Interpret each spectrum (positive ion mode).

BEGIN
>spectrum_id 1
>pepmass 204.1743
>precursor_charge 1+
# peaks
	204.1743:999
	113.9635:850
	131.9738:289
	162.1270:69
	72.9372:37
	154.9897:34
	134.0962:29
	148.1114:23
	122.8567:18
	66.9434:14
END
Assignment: Best ion formula, uncertain: C14H22N+. This scan alone may not settle the call. Some main peaks are unassigned, so the spectrum may be mixed. It comes off at 563 s.

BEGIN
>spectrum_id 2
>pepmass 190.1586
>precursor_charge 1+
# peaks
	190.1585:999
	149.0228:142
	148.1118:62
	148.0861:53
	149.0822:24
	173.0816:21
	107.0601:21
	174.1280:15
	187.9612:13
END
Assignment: Precursor loses C3H6 to 148.1118. Ion formula C13H20N+; adduct and structure open. It comes off at 564 s.

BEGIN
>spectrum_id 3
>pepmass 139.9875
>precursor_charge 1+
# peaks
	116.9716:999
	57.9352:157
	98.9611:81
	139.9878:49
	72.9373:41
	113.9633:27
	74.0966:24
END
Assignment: Reads as inorganic or metal-containing ion. This scan alone may not settle the call. Confidence 0.78. It comes off at 564 s.

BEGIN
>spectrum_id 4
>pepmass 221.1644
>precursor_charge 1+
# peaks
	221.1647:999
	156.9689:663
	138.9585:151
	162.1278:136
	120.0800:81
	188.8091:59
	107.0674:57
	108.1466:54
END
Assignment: Ion formula C13H21N2O+; adduct and structure open. This scan alone may not settle the call. It comes off at 565 s.

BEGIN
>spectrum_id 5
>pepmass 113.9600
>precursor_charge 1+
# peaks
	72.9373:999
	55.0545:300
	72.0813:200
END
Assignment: Reads as inorganic or metal-containing ion. This scan alone may not settle the call. Confidence 0.78. It comes off at 565 s.

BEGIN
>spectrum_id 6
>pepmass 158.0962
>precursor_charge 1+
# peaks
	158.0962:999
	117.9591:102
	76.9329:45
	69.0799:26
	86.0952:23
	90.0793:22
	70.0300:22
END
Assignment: Reads as inorganic or metal-containing ion. This scan alone may not settle the call. Confidence 0.77. It comes off at 569 s.

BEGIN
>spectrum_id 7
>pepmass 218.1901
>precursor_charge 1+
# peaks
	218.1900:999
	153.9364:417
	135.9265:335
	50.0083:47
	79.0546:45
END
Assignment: Best ion formula, uncertain: C15H24N+. It comes off at 569 s.

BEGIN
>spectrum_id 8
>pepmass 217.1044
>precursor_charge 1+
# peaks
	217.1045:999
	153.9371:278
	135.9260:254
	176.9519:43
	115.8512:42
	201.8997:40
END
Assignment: Reads as inorganic or metal-containing ion. This scan alone may not settle the call. Confidence 0.78. It comes off at 570 s.

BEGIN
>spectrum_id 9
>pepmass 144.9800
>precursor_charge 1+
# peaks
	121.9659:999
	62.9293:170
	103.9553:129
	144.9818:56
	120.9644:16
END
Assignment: Reads as inorganic or metal-containing ion. This scan alone may not settle the call. Confidence 0.78. It comes off at 570 s.

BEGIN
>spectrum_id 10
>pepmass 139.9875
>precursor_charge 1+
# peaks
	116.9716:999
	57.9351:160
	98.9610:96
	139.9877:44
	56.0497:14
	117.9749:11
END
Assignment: Reads as inorganic or metal-containing ion. Confidence 0.80. It comes off at 575 s.

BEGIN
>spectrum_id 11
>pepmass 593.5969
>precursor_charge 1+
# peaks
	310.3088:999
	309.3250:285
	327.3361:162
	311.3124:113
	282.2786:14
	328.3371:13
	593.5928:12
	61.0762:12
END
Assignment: Ion formula C38H77N2O2+; adduct and structure open. It comes off at 575 s.

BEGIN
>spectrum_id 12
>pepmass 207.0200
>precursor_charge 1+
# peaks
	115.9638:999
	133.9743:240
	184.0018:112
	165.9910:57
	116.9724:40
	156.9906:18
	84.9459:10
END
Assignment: Reads as inorganic or metal-containing ion. This scan alone may not settle the call. Confidence 0.78. It comes off at 577 s.

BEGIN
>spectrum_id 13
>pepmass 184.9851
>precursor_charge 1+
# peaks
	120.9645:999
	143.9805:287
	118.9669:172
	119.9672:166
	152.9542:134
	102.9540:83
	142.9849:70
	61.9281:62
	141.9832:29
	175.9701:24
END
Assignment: Reads as inorganic or metal-containing ion. Confidence 0.80. It comes off at 578 s.

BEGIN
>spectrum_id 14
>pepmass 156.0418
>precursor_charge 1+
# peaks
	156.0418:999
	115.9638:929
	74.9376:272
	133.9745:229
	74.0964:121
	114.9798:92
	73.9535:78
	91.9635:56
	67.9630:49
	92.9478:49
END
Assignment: Reads as inorganic or metal-containing ion. Confidence 0.80. It comes off at 580 s.

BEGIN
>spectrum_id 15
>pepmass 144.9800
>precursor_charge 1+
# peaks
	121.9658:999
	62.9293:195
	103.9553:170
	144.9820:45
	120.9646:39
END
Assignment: Reads as inorganic or metal-containing ion. This scan alone may not settle the call. Confidence 0.78. It comes off at 581 s.

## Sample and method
Acquired on: Q Exactive
Method: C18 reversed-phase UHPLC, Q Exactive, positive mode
Run type: blank
Project: SEED - Rat Cecum
